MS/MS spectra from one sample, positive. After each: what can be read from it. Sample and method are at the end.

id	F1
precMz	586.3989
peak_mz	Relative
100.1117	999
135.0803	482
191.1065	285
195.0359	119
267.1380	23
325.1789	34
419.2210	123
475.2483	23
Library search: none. Tentative formulas, best first: C35H57NO4P+ 0.27. Fragments with one fitting formula: 135.0803 C9H11O+, 100.1117 C6H14N+. RT 846 s.

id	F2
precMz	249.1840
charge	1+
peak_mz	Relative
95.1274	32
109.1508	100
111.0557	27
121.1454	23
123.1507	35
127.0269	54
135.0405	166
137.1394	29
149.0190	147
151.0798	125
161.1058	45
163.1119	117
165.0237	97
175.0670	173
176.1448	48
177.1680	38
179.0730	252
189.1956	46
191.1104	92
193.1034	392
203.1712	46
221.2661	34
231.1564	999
Composition C16H25O2+; not identified further. A better scan would help confirm this. Much of the strong signal is not assigned to this ion. RT 851 s.

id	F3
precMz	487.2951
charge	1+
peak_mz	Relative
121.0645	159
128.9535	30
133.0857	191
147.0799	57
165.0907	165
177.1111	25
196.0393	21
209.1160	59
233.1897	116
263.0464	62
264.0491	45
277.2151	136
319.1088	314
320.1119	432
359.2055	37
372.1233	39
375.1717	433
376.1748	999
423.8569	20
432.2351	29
Best ion formula, uncertain: C29H44O4P+. RT 861 s.

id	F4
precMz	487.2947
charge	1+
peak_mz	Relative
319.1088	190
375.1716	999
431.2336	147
[M+H]+ of C29H43O4P; best candidate, uncertain: CC(C)(C)c1cc2c(c(C(C)(C)C)c1)OP(=O)(O)Oc1c(cc(C(C)(C)C)cc1C(C)(C)C)C2. RT 880 s.
Structure candidates for C29H43O4P [M+H]+, most likely first: CC(C)(C)c1cc2c(c(C(C)(C)C)c1)OP(=O)(O)Oc1c(cc(C(C)(C)C)cc1C(C)(C)C)C2 0.54; CC(C)(C)c1ccc2c(C(C)(C)C)c1Cc1c(C(C)(C)C)ccc(c1C(C)(C)C)OP(=O)(O)O2 0.04; COP1(=O)Oc2c(cc(C(C)(C)C)cc2C(C)(C)C)-c2cc(C(C)(C)C)cc(C(C)(C)C)c2O1 0.04; CC(C)(C)c1cc2c(c(C(C)(C)C)c1)Cc1c(cc(C(C)(C)C)cc1C(C)(C)C)OP(=O)(O)O2 0.04; other 0.34
Assigned peaks: 431.2336 = C25H36O4P+; 375.1716 = C21H28O4P+; 319.1088 = C17H20O4P+

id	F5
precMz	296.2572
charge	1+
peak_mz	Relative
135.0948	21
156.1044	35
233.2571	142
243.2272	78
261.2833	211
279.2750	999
Composition C18H34NO2+; not identified further. A better scan would help confirm this. Much of the strong signal is not assigned to this ion. RT 890 s.

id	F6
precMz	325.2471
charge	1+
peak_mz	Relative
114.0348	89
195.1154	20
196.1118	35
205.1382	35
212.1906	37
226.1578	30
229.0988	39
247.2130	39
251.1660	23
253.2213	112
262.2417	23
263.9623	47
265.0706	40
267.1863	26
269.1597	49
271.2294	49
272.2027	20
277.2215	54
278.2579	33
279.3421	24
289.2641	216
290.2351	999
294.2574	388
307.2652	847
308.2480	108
Best ion formula, uncertain: C18H33N2O3+. Much of the strong signal is not assigned to this ion. RT 899 s.

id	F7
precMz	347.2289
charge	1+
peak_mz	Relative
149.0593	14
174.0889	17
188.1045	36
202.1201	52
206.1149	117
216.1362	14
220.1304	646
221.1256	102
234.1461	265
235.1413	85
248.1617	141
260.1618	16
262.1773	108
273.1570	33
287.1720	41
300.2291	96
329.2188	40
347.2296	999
Best ion formula, uncertain: C18H32N2NaO3+. RT 900 s.
Assigned peaks: 347.2296 = C18H32N2NaO3+ precursor; 329.2188 = C18H30N2NaO2+; 287.1720 = C15H24N2NaO2+; 273.1570 = C14H22N2NaO2+; 262.1773 = C14H25NNaO2+; 248.1617 = C13H23NNaO2+; 235.1413 = C11H20N2NaO2+; 234.1461 = C12H21NNaO2+; 221.1256 = C10H18N2NaO2+; 220.1304 = C11H19NNaO2+; 206.1149 = C10H17NNaO2+; 202.1201 = C11H17NNaO+; 188.1045 = C10H15NNaO+

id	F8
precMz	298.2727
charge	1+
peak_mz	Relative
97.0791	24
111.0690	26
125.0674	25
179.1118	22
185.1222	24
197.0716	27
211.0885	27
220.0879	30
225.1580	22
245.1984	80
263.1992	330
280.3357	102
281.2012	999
Best ion formula, uncertain: C18H36NO2+. Much of the strong signal is not assigned to this ion. RT 906 s.

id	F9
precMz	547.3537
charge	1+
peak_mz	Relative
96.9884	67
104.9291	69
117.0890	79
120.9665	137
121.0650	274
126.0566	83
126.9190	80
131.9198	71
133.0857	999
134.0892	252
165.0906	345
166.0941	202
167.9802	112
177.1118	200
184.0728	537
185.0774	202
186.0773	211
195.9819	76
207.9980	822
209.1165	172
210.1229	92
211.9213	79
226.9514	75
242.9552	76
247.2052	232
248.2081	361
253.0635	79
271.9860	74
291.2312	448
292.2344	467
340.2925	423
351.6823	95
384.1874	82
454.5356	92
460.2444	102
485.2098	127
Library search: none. No formula scored well. Fragments with one fitting formula: 133.0857 C6H13O3+, 121.0650 C8H9O+. RT 942 s.

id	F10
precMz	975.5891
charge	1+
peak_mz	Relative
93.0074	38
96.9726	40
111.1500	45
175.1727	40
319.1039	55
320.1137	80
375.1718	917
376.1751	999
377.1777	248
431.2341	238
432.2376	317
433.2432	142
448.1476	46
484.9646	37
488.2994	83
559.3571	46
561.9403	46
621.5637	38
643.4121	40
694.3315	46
Best ion formula, uncertain: C58H87O8P2+. The selected precursor is its M+2 isotope peak. RT 962 s.

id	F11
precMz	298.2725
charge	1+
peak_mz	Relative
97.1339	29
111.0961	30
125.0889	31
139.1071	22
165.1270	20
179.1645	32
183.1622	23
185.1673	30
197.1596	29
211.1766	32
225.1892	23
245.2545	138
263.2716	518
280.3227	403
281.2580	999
Best ion formula, uncertain: C18H36NO2+. Much of the strong signal is not assigned to this ion. RT 971 s.

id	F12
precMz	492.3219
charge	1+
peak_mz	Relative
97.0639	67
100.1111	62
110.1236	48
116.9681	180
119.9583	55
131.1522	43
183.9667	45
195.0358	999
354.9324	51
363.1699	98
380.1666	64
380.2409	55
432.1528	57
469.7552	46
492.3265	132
Best ion formula, uncertain: C28H47NO4P+. This ion alone may not settle the call. RT 979 s.
Assigned peaks: 492.3265 = C28H47NO4P+ precursor; 97.0639 = C6H9O+

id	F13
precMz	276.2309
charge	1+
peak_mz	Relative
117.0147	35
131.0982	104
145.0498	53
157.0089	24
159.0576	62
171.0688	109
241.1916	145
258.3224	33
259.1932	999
Best ion formula, uncertain: C18H30NO+. A better scan would help confirm this. RT 997 s.

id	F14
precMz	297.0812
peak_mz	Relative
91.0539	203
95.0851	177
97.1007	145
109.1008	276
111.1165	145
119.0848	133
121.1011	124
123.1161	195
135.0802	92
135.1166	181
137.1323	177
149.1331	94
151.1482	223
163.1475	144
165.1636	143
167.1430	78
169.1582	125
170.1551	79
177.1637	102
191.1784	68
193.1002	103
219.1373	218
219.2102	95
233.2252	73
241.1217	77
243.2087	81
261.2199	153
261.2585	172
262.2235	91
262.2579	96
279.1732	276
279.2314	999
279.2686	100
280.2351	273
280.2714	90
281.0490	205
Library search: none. No formula scored well. Fragments with one fitting formula: 95.0851 C7H11+, 91.0539 C7H7+. RT 1001 s.

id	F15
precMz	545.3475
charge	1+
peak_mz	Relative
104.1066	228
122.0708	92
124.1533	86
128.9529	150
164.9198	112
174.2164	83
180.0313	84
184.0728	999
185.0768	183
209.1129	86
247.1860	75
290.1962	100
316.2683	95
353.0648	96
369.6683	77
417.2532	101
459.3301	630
Best ion formula, uncertain: C31H50N2O4P+. This ion alone may not settle the call. RT 1013 s.
Assigned peaks: 417.2532 = C25H38O3P+; 184.0728 = C5H15NO4P+; 104.1066 = C5H14NO+

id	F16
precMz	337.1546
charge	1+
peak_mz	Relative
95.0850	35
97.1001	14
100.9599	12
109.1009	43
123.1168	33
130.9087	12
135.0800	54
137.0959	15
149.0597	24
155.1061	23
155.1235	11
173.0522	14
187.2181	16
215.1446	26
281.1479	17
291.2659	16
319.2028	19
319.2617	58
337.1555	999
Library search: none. No formula scored well. Fragments with one fitting formula: 137.0959 C9H13O+, 123.1168 C9H15+, 109.1009 C8H13+, 95.0850 C7H11+. RT 1027 s.

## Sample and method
Organism: Homo sapiens
Mass spectrometer: LTQ Orbitrap Velos
Study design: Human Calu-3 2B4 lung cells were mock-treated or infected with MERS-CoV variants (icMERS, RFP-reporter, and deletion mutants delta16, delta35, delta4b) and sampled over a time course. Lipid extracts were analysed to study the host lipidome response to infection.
Treatment: MERS-CoV delta16 mutant infection
Material: Calu-3 2B4 cells
Time: 18 hours
Method: lipidomics, positive mode
Project: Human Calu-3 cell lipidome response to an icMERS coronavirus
